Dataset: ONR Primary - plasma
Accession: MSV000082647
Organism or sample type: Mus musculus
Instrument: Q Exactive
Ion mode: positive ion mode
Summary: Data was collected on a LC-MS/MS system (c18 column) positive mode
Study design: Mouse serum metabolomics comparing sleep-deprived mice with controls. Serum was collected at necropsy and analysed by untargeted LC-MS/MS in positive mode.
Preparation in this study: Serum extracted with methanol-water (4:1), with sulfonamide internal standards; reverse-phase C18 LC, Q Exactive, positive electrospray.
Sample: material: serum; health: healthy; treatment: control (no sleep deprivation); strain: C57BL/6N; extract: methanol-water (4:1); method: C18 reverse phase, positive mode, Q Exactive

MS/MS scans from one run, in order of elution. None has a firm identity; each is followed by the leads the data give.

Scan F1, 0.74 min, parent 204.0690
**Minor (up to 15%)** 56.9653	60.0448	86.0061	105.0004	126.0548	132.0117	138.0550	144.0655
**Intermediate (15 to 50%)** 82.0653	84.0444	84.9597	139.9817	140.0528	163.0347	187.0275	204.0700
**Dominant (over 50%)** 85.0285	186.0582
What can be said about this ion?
Best ion formula, uncertain: C8H14NO3S+. This spectrum alone may not be enough to confirm it. (p = 0.77).
Fragment ions: 204.0700 C8H14NO3S+ (precursor); 186.0582 C8H12NO2S+; 144.0655 C6H10NO3+; 140.0528 C7H10NS+; 138.0550 C7H8NO2+; 132.0117 C4H6NO2S+; 126.0548 C6H8NO2+; 105.0004 C3H5O2S+; 86.0061 C3H4NS+; 85.0285 C4H5O2+; 84.0444 C4H6NO+; 82.0653 C5H8N+; 60.0448 C2H6NO+

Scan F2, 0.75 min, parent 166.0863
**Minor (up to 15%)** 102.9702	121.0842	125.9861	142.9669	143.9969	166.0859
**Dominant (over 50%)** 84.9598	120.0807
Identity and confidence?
Ion formula C9H12NO2+; adduct and structure open. Some main peaks are unassigned, so the spectrum may be mixed.

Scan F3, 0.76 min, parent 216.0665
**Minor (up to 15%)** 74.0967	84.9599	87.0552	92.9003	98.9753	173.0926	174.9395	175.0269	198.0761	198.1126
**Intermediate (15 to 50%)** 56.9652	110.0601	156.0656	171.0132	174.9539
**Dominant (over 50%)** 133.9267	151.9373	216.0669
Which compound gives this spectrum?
By mass alone: 110.0601 C6H8NO+, 87.0552 C3H7N2O+. No formula scored well. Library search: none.
